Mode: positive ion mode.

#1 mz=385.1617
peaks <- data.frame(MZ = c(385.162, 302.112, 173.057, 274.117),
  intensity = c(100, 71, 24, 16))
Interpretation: Ion formula probably C20H26NaO6+. Retention time: 417 s.
Assigned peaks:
m/z 385.162 C20H26NaO6+ precursor
m/z 302.112 C15H19NaO5+•
m/z 274.117 C14H19NaO4+•
m/z 173.057 C9H10NaO2+

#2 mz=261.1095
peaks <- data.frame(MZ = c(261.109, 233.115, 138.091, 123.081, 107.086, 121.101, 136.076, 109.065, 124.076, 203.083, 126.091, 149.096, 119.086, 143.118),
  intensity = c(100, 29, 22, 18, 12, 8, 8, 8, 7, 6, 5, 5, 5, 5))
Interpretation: Neutral losses: CO to 233.115. Ranked ion formulas (unconfirmed): C11H13N6O2+ 0.84. If C11H13N6O2+: fragment formulas: 233.115 C10H13N6O+, 138.091 C8H12NO+, 136.076 C8H10NO+, 124.076 C7H10NO+, 109.065 C7H9O+. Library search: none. Retention time: 360 s.

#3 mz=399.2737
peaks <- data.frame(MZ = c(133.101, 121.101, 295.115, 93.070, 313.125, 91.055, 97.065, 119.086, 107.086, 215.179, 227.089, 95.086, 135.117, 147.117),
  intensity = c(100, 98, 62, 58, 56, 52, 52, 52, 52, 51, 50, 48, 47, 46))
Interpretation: Likely formula C22H38O6 ([M+H]+, ion C22H39O6+). Retention time: 414 s.
Assigned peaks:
m/z 215.179 C16H23+ (C6H16O6 lost)
m/z 147.117 C11H15+
m/z 135.117 C10H15+
m/z 119.086 C9H11+
m/z 107.086 C8H11+
m/z 97.065 C6H9O+
m/z 95.086 C7H11+
m/z 93.070 C7H9+
m/z 91.055 C7H7+

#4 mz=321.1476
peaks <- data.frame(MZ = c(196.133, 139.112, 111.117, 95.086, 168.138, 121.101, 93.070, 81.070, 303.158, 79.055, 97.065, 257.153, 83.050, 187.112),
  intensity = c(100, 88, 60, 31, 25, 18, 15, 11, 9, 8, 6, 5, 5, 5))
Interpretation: Ion formula probably C13H25N2O5S+. Retention time: 371 s.
Chance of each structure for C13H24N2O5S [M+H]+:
0.14 CCCCCCC=CC(=O)NCC(=O)NCCS(=O)(=O)O (in silico)
0.86 something else
Assigned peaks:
m/z 196.133 C11H18NO2+ (C2H7NO3S lost)
m/z 168.138 C10H18NO+ (C3H7NO4S lost)
m/z 139.112 C9H15O+ (C4H10N2O4S lost)
m/z 111.117 C8H15+
m/z 97.065 C6H9O+
m/z 95.086 C7H11+
m/z 93.070 C7H9+
m/z 83.050 C5H7O+
m/z 81.070 C6H9+
m/z 79.055 C6H7+

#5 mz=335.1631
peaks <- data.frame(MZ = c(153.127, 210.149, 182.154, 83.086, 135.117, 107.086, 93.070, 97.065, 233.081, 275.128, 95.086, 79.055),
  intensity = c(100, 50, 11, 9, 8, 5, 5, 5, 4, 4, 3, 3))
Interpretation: [M+H]+ of C14H26N2O5S, probably CCCCCCCC=CC(=O)NCC(=O)NCCS(=O)(=O)O. Retention time: 409 s.
Chance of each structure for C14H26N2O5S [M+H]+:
0.71 CCCCCCCC=CC(=O)NCC(=O)NCCS(=O)(=O)O
0.29 something else
Assigned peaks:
m/z 210.149 C12H20NO2+ (C2H7NO3S lost)
m/z 182.154 C11H20NO+ (C3H7NO4S lost)
m/z 153.127 C10H17O+ (C4H10N2O4S lost)
m/z 135.117 C10H15+
m/z 107.086 C8H11+
m/z 97.065 C6H9O+
m/z 93.070 C7H9+
m/z 83.086 C6H11+

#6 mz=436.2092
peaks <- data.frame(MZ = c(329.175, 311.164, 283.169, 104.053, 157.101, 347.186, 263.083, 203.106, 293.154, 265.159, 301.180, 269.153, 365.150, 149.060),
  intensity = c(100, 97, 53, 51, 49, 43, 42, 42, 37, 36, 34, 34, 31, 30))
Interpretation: Reads as calcium adduct ion (CaC17H36N2O8+). Retention time: 366 s.

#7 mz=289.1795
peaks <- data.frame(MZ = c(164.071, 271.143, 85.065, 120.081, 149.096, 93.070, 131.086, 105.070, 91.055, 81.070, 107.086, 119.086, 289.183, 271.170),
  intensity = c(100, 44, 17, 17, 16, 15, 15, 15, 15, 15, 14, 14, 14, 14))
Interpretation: Neutral losses: H2O to 271.170. By mass alone: 149.096 C10H13O+, 119.086 C9H11+, 107.086 C8H11+, 105.070 C8H9+, 93.070 C7H9+, 91.055 C7H7+, 85.065 C5H9O+, 81.070 C6H9+. No confident formula. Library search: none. Retention time: 392 s.

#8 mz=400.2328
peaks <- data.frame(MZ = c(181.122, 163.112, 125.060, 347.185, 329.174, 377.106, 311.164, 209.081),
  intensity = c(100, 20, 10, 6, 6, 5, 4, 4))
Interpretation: Ion formula probably C20H34NO7+. This scan alone may not settle the call. Retention time: 369 s.
Assigned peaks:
m/z 347.185 C20H27O5+ (2 H2O + NH3 lost)
m/z 329.174 C20H25O4+ (H9NO3 lost)
m/z 181.122 C11H17O2+
m/z 163.112 C11H15O+
m/z 125.060 C7H9O2+

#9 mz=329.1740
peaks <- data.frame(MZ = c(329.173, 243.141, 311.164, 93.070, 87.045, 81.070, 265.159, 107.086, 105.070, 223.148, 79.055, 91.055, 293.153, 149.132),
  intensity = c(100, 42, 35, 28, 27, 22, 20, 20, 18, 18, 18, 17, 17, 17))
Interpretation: Likely formula C20H24O4 ([M+H]+, ion C20H25O4+). Retention time: 426 s.
Chance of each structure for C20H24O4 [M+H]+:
0.16 Crocetin, CC(C=CC=C(C)C(=O)O)=CC=CC=C(C)C=CC=C(C)C(=O)O
0.84 something else
Assigned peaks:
m/z 329.173 C20H25O4+ precursor
m/z 311.164 C20H23O3+ (H2O lost)
m/z 293.153 C20H21O2+ (2 H2O lost)
m/z 265.159 C19H21O+ (CH2O2 + H2O lost)
m/z 223.148 C17H19+ (C3H6O4 lost)
m/z 149.132 C11H17+ (C9H8O4 lost)
m/z 107.086 C8H11+
m/z 105.070 C8H9+
m/z 93.070 C7H9+
m/z 91.055 C7H7+
m/z 87.045 C4H7O2+
m/z 81.070 C6H9+
m/z 79.055 C6H7+

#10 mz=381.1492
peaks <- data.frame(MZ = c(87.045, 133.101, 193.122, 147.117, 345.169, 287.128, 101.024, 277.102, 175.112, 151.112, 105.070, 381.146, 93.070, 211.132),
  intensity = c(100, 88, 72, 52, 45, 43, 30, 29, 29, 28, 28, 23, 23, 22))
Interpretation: By mass alone: 151.112 C10H15O+, 147.117 C11H15+, 105.070 C8H9+, 101.024 C4H5O3+, 93.070 C7H9+, 87.045 C4H7O2+. No confident formula. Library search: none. Retention time: 381 s.

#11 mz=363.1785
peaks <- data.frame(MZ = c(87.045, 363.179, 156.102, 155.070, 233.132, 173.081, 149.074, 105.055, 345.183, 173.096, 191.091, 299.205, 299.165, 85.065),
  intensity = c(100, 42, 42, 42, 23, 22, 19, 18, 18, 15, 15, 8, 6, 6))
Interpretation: Likely formula C20H26O6 ([M+H]+, ion C20H27O6+). Retention time: 369 s.
Assigned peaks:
m/z 363.179 C20H27O6+ precursor
m/z 299.165 C19H23O3+ (CH2O2 + H2O lost)
m/z 233.132 C18H17+ (C2H10O6 lost)
m/z 191.091 C8H15O5+ (C12H12O lost)
m/z 173.096 C12H13O+ (C8H14O5 lost)
m/z 173.081 C8H13O4+ (C12H14O2 lost)
m/z 155.070 C8H11O3+
m/z 105.055 C4H9O3+
m/z 87.045 C4H7O2+
m/z 85.065 C5H9O+

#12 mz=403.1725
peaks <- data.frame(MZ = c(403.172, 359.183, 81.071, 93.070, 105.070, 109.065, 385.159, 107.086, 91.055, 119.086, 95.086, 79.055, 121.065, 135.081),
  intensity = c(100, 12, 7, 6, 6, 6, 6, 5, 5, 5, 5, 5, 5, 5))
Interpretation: Ion formula probably C20H28NaO7+. Retention time: 416 s.
Assigned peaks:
m/z 403.172 C20H28NaO7+ precursor
m/z 359.183 C19H28NaO5+ (CO2 lost)
m/z 135.081 C9H11O+
m/z 121.065 C8H9O+
m/z 119.086 C9H11+
m/z 109.065 C7H9O+
m/z 107.086 C8H11+
m/z 105.070 C8H9+
m/z 95.086 C7H11+
m/z 93.070 C7H9+
m/z 91.055 C7H7+
m/z 81.071 C6H9+
m/z 79.055 C6H7+

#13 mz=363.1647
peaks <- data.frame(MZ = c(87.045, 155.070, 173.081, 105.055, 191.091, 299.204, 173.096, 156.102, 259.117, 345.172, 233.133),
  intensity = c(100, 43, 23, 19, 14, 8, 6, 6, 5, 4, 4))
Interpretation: [M+H]+ of C16H26O9, probably CC(O)CC(=O)OC(C)CC(=O)OC(C)CC(=O)OC(C)CC(=O)O. Likely class: Carboxylic acids and derivatives. Retention time: 367 s.
Chance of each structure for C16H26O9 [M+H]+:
0.71 CC(O)CC(=O)OC(C)CC(=O)OC(C)CC(=O)OC(C)CC(=O)O
0.29 something else
Assigned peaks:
m/z 259.117 C12H19O6+ (C4H8O3 lost)
m/z 191.091 C8H15O5+ (C8H12O4 lost)
m/z 173.096 C12H13O+ (C4H14O8 lost)
m/z 173.081 C8H13O4+ (C8H14O5 lost)
m/z 155.070 C8H11O3+
m/z 105.055 C4H9O3+
m/z 87.045 C4H7O2+

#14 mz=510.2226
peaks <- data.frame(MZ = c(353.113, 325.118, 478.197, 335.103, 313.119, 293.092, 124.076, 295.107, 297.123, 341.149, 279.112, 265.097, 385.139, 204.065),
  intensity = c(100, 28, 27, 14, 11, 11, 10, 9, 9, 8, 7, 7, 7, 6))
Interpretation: Neutral losses: CH4O to 478.197. By mass alone: 124.076 C7H10NO+. Ranked ion formulas (unconfirmed): C27H32N3O7+ 0.29; C23H38NNaO8P+ 0.08. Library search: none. Retention time: 406 s.

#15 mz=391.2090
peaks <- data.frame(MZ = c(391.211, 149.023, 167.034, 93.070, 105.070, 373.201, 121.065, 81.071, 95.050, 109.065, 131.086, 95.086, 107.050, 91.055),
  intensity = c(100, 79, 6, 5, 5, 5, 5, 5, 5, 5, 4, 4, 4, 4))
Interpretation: By mass alone: 121.065 C8H9O+, 109.065 C7H9O+, 105.070 C8H9+, 95.050 C6H7O+, 93.070 C7H9+, 81.071 C6H9+. Ranked ion formulas (unconfirmed): C20H32NaO6+ 0.43. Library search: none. Retention time: 390 s.

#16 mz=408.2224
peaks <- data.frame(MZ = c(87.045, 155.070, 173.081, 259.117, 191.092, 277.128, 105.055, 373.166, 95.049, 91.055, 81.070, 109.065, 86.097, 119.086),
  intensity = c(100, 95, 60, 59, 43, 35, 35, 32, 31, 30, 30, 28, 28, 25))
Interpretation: Ranked ion formulas (unconfirmed): C18H34NO9+ 0.86. If C18H34NO9+: fragment formulas: 277.128 C12H21O7+, 259.117 C12H19O6+, 191.092 C8H15O5+, 173.081 C8H13O4+, 155.070 C8H11O3+, 119.086 C9H11+, 109.065 C7H9O+, 105.055 C4H9O3+, 95.049 C6H7O+, 91.055 C7H7+, 87.045 C4H7O2+, 81.070 C6H9+. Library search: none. Retention time: 365 s.

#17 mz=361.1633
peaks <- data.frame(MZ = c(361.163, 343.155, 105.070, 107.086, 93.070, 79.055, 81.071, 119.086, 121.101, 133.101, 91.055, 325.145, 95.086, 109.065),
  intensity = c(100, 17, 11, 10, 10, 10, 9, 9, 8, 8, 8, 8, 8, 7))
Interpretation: Ranked ion formulas (unconfirmed): C20H25O6+ 0.88. Top candidate: [M+H]+ of C20H24O6. If C20H25O6+: fragments: 343.155 C20H23O5+, 325.145 C20H21O4+, 119.086 C9H11+, 109.065 C7H9O+, 107.086 C8H11+, 105.070 C8H9+, 95.086 C7H11+, 93.070 C7H9+, 91.055 C7H7+, 81.071 C6H9+, 79.055 C6H7+. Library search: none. Retention time: 382 s.

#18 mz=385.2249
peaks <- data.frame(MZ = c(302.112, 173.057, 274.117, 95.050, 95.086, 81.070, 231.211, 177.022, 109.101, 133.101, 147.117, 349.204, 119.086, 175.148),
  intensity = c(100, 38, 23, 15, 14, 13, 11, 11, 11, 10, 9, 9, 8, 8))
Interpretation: By mass alone: 147.117 C11H15+, 119.086 C9H11+, 109.101 C8H13+, 95.086 C7H11+, 95.050 C6H7O+, 81.070 C6H9+. No confident formula. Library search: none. Retention time: 410 s.

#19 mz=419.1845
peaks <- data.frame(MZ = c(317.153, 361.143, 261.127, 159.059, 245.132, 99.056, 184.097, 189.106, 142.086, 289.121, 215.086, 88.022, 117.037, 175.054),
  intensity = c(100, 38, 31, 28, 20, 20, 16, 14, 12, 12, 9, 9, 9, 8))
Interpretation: Ranked ion formulas (unconfirmed): C18H31N2O7S+ 0.60. If C18H31N2O7S+: fragment formulas: 361.143 C15H25N2O6S+, 317.153 C14H25N2O4S+, 289.121 C12H21N2O4S+, 261.127 C11H21N2O3S+, 245.132 C11H21N2O2S+, 189.106 C8H17N2OS+, 184.097 C9H14NO3+, 159.059 C6H11N2OS+, 142.086 C7H12NO2+, 117.037 C5H9OS+, 99.056 C4H7N2O+, 88.022 C3H6NS+. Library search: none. Retention time: 370 s.

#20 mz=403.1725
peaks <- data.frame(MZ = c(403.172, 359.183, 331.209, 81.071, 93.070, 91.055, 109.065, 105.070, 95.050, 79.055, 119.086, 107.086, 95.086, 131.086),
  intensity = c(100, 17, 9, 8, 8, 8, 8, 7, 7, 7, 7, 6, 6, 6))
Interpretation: Neutral losses: CO2 to 359.183. By mass alone: 119.086 C9H11+, 109.065 C7H9O+, 107.086 C8H11+, 105.070 C8H9+, 95.086 C7H11+, 95.050 C6H7O+, 93.070 C7H9+, 91.055 C7H7+, 79.055 C6H7+. No confident formula. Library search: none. Retention time: 390 s.

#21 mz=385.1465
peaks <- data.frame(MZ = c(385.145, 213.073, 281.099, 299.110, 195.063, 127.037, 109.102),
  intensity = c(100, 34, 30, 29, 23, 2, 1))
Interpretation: [M+Na]+ of C16H26O9, probably CC(O)CC(=O)OC(C)CC(=O)OC(C)CC(=O)OC(C)CC(=O)O. Retention time: 368 s.
Chance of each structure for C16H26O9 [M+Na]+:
0.78 CC(O)CC(=O)OC(C)CC(=O)OC(C)CC(=O)OC(C)CC(=O)O
0.22 something else
Assigned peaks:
m/z 385.145 C16H26NaO9+ precursor
m/z 299.110 C12H20NaO7+ (C4H6O2 lost)
m/z 281.099 C12H18NaO6+ (C4H8O3 lost)
m/z 213.073 C8H14NaO5+ (C8H12O4 lost)
m/z 195.063 C8H12NaO4+ (C8H14O5 lost)
m/z 127.037 C4H8NaO3+

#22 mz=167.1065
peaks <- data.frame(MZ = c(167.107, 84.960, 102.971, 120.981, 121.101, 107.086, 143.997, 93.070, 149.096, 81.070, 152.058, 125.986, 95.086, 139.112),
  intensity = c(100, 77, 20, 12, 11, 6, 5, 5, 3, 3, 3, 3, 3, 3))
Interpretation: Likely formula C10H14O2 ([M+H]+, ion C10H15O2+). Retention time: 426 s.

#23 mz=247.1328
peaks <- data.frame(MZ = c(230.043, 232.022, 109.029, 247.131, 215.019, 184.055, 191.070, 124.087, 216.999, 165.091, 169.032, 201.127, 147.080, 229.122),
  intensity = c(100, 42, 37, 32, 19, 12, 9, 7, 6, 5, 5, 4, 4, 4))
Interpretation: Composition C15H19O3+; not identified further. Much of the strong signal is not assigned to this ion. Retention time: 389 s.

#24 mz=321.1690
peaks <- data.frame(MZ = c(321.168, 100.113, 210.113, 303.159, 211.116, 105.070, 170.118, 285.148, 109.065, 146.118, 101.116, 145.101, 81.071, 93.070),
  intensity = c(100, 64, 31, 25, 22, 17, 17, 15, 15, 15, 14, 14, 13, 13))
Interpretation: Neutral losses: H2O to 303.159, 2 H2O to 285.148. By mass alone: 170.118 C9H16NO2+, 146.118 C7H16NO2+, 109.065 C7H9O+, 105.070 C8H9+, 100.113 C6H14N+, 93.070 C7H9+. No confident formula. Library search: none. Retention time: 418 s.

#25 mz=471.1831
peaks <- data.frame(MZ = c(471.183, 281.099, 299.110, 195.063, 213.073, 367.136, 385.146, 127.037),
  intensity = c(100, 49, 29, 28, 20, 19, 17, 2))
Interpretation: [M+Na]+ of C20H32O11, probably CC(O)CC(=O)OC(C)CC(=O)OC(C)CC(=O)OC(C)CC(=O)OC(C)CC(=O)O. Likely class: Carboxylic acids and derivatives. Retention time: 427 s.
Chance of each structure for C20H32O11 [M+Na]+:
0.78 CC(O)CC(=O)OC(C)CC(=O)OC(C)CC(=O)OC(C)CC(=O)OC(C)CC(=O)O
0.22 something else
Assigned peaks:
m/z 471.183 C20H32NaO11+ precursor
m/z 385.146 C16H26NaO9+ (C4H6O2 lost)
m/z 367.136 C16H24NaO8+ (C4H8O3 lost)
m/z 299.110 C12H20NaO7+ (C8H12O4 lost)
m/z 281.099 C12H18NaO6+ (C8H14O5 lost)
m/z 213.073 C8H14NaO5+
m/z 195.063 C8H12NaO4+

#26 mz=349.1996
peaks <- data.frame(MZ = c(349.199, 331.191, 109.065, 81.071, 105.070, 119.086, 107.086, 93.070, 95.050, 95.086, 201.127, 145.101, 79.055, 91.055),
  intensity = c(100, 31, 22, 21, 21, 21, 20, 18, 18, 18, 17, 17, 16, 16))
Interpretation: Likely formula C20H28O5 ([M+H]+, ion C20H29O5+). Retention time: 415 s.
Assigned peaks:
m/z 349.199 C20H29O5+ precursor
m/z 331.191 C20H27O4+ (H2O lost)
m/z 201.127 C14H17O+ (C6H12O4 lost)
m/z 119.086 C9H11+
m/z 109.065 C7H9O+
m/z 107.086 C8H11+
m/z 105.070 C8H9+
m/z 95.086 C7H11+
m/z 95.050 C6H7O+
m/z 93.070 C7H9+
m/z 91.055 C7H7+
m/z 81.071 C6H9+
m/z 79.055 C6H7+

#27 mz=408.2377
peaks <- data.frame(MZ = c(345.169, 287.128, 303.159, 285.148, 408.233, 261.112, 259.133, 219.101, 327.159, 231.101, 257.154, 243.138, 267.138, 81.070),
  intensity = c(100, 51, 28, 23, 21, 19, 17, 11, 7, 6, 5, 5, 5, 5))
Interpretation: Ion formula probably C22H34NO6+. This ion alone may not settle the call. Retention time: 415 s.
Assigned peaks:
m/z 345.169 C20H25O5+ (C2H9NO lost)
m/z 327.159 C20H23O4+ (C2H11NO2 lost)
m/z 303.159 C18H23O4+ (C4H11NO2 lost)
m/z 261.112 C15H17O4+ (C7H17NO2 lost)
m/z 259.133 C16H19O3+ (C6H15NO3 lost)
m/z 257.154 C17H21O2+ (C5H13NO4 lost)
m/z 243.138 C16H19O2+ (C6H15NO4 lost)
m/z 231.101 C14H15O3+ (C8H19NO3 lost)
m/z 219.101 C13H15O3+ (C9H19NO3 lost)
m/z 81.070 C6H9+

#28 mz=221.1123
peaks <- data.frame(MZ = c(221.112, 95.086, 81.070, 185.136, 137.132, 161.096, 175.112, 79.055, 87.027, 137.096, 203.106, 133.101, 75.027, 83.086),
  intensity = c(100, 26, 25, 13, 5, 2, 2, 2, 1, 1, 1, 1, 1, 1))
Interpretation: Neutral losses: HCl to 185.136. By mass alone: 95.086 C7H11+, 81.070 C6H9+, 79.055 C6H7+. Ranked ion formulas (unconfirmed): C11H22ClS+ 0.15. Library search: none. Retention time: 377 s.

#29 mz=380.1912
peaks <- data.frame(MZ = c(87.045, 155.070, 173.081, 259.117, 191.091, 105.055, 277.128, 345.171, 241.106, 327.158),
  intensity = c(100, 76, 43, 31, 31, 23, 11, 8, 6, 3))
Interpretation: [M+NH4]+ of C16H26O9, probably CC(O)CC(=O)OC(C)CC(=O)OC(C)CC(=O)OC(C)CC(=O)O. Likely class: Carboxylic acids and derivatives. Retention time: 372 s.
Chance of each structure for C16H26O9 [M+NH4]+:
0.71 CC(O)CC(=O)OC(C)CC(=O)OC(C)CC(=O)OC(C)CC(=O)O
0.29 something else
Assigned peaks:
m/z 277.128 C12H21O7+ (C4H9NO2 lost)
m/z 259.117 C12H19O6+ (C4H11NO3 lost)
m/z 191.091 C8H15O5+ (C8H15NO4 lost)
m/z 173.081 C8H13O4+
m/z 155.070 C8H11O3+
m/z 105.055 C4H9O3+
m/z 87.045 C4H7O2+

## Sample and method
Source given for the study: environmental samples
Instrument: Q Exactive
This injection: method: IODA acquisition, positive mode; material: seawater dissolved organic matter
Data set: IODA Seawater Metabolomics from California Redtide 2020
